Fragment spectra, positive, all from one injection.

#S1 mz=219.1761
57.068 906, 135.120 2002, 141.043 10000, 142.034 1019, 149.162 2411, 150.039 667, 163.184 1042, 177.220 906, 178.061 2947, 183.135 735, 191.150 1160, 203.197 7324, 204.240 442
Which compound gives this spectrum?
The ion is C15H23O+. This scan alone may not settle the call. Some main peaks are unassigned, so the spectrum may be mixed. Elutes at 47.8 min.

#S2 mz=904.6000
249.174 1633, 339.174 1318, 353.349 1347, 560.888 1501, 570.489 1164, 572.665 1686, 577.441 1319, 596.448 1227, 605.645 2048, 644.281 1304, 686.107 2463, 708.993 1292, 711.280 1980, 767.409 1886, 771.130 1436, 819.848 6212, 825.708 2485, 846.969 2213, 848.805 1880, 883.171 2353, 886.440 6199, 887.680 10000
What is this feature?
Fragment formulas: 596.448 C34H63NO5P+, 577.441 C35H62O4P+, 339.174 C18H28O4P+. Tentative composition C47H87NO13P+. Some main peaks are unassigned, so the spectrum may be mixed. Elutes at 46.3 min.

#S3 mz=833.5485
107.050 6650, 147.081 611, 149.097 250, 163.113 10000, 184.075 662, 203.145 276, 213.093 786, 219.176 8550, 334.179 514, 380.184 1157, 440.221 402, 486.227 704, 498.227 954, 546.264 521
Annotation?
Low-mass fragments fit 163.113 C11H15O+, 107.050 C7H7O+. Formula: undetermined. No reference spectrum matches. Elutes at 50.3 min.

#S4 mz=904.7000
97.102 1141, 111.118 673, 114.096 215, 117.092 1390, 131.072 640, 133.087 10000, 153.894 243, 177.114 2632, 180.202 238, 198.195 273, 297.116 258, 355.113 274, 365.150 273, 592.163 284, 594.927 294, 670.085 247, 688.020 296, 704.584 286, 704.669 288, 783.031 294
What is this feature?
Main product ions: 177.114 C8H17O4+, 133.087 C6H13O3+, 131.072 C6H11O3+, 117.092 C6H13O2+, 111.118 C8H15+, 97.102 C7H13+. [M+NH4]+ of C46H94O15; a weak lead is CCCCCCCCCCCCCCCCCCOCCOCCOCCOCCOCCOCCOCCOCCOCCOCCOCCOCCOCCOCCO or something close to it. Confidence 0.58. Elutes at 44.6 min.
Structure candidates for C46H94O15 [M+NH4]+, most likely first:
- CCCCCCCCCCCCCCCCCCOCCOCCOCCOCCOCCOCCOCCOCCOCCOCCOCCOCCOCCOCCO, p=58%
- other, p=42%

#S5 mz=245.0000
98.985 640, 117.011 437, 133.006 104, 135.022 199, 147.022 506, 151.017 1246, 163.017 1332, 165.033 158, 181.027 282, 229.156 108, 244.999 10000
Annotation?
Likely calcium adduct ion: CaC4H12NO6Cl+. Confidence 0.56. Elutes at 52.2 min.

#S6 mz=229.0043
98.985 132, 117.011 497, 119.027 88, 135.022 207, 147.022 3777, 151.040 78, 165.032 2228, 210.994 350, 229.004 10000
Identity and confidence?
Peaks explained: 210.994 C5H9O5P2+, 147.022 C5H8O3P+, 135.022 C4H8O3P+. Tentative composition C5H11O6P2+. Confidence 0.58. Elutes at 51.2 min.
Structure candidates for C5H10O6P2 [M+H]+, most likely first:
- OP1OCC2(CO1)COP(O)OC2, p=20%
- OP(O)OCC12COP(OC1)OC2, p=9%
- O=P(O)(O)CC12COP(OC1)OC2, p=3%
- other, p=68%

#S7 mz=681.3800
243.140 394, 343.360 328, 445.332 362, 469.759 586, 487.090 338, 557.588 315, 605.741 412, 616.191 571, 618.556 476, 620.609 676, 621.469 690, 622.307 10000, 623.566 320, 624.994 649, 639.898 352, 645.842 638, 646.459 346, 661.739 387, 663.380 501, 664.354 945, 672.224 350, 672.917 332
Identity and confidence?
Precursor loses C3H9N to 622.307. Candidate ion formulas, none certain: C38H53N2O9+ (36% of fragment height); C30H57N4O11S+ (36% of fragment height). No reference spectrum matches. Elutes at 49.0 min.

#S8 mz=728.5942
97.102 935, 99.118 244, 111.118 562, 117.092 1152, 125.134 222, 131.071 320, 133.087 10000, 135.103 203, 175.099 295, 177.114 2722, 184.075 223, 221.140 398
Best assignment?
Peaks explained: 117.092 C6H13O2+, 111.118 C8H15+, 97.102 C7H13+. [M+NH4]+ of C38H78O11; a weak lead is CCCCCCCCCCCCCCCCCCOCCOCCOCCOCCOCCOCCOCCOCCOCCOCCO or something close to it. Confidence 0.52. Elutes at 47.5 min.
Structure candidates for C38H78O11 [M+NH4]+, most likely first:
- CCCCCCCCCCCCCCCCCCOCCOCCOCCOCCOCCOCCOCCOCCOCCOCCO, p=37%
- other, p=63%

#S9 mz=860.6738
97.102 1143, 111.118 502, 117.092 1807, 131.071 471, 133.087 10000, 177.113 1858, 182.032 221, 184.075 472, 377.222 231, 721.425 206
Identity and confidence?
Main product ions: 177.113 C8H17O4+, 133.087 C6H13O3+, 117.092 C6H13O2+, 97.102 C7H13+. [M+NH4]+ of C44H90O14; a weak lead is CCCCCCCCCCCCCCCCCCOCCOCCOCCOCCOCCOCCOCCOCCOCCOCCOCCOCCOCCO or something close to it. Confidence 0.52. Elutes at 45.2 min.
Structure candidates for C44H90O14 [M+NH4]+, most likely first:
- CCCCCCCCCCCCCCCCCCOCCOCCOCCOCCOCCOCCOCCOCCOCCOCCOCCOCCOCCO, p=33%
- other, p=67%

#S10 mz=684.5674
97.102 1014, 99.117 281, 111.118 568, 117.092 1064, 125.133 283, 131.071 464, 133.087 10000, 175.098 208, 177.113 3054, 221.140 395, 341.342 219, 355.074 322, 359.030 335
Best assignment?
[M+NH4]+ of C36H74O10; a weak lead is CCCCCCCCCCCCCCCCCCOCCOCCOCCOCCOCCOCCOCCOCCOCCO or something close to it. Likely class: Organooxygen compounds. Confidence 0.62. Elutes at 48.2 min.
Structure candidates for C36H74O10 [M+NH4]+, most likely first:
- CCCCCCCCCCCCCCCCCCOCCOCCOCCOCCOCCOCCOCCOCCOCCO, p=62%
- other, p=38%

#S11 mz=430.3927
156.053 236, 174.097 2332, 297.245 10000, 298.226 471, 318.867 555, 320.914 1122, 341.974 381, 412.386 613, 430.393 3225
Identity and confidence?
The ion is C25H52NO4+. This scan alone may not settle the call. Some main peaks are unassigned, so the spectrum may be mixed. Elutes at 46.2 min.

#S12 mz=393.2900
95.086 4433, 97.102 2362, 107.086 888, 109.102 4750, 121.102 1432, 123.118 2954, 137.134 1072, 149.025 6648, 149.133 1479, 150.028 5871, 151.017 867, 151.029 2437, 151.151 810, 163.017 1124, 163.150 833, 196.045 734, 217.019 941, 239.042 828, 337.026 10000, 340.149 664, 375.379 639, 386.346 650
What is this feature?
Low-mass fragments fit 149.133 C11H17+, 123.118 C9H15+, 109.102 C8H13+, 97.102 C7H13+, 95.086 C7H11+. Formula: undetermined. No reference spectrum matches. Elutes at 46.1 min.

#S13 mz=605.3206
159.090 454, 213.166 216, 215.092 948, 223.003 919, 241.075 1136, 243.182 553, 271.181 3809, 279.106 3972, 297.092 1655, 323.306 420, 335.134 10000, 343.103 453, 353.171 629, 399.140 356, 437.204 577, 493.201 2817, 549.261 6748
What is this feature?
The ion is C33H51O6P2+. This scan alone may not settle the call. Elutes at 44.6 min.

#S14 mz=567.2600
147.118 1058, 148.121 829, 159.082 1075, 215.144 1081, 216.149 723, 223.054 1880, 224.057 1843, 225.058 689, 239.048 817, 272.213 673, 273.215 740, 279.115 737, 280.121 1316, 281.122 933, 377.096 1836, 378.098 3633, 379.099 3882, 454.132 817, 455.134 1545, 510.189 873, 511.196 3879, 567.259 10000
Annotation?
Precursor loses C4H8 to 511.196. Low-mass fragments fit 147.118 C11H15+. Formula: undetermined. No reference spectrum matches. Elutes at 51.9 min.

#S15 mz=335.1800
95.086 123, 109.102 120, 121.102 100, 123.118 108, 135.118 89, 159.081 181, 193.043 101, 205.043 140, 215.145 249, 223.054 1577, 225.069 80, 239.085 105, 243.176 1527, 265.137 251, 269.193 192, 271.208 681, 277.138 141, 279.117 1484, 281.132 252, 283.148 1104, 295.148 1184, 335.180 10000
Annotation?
Precursor loses C4H8 to 279.117. Low-mass fragments fit 135.118 C10H15+, 123.118 C9H15+, 121.102 C9H13+, 109.102 C8H13+, 95.086 C7H11+. Candidate ion formulas, none certain: C20H28ClO2+ (100% of fragment height). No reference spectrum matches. Elutes at 50.7 min.

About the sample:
Species: Mus musculus
MS platform: LTQ Orbitrap Velos
Study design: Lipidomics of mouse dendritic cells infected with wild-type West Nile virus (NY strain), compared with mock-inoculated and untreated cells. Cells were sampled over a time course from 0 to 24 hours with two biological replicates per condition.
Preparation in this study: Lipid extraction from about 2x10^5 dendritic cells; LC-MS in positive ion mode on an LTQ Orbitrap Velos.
This injection: material: dendritic cells; treatment: West Nile virus wild type (WNV-NY); time: 8 h; method: lipidomics, positive mode, LTQ Orbitrap Velos
Dataset: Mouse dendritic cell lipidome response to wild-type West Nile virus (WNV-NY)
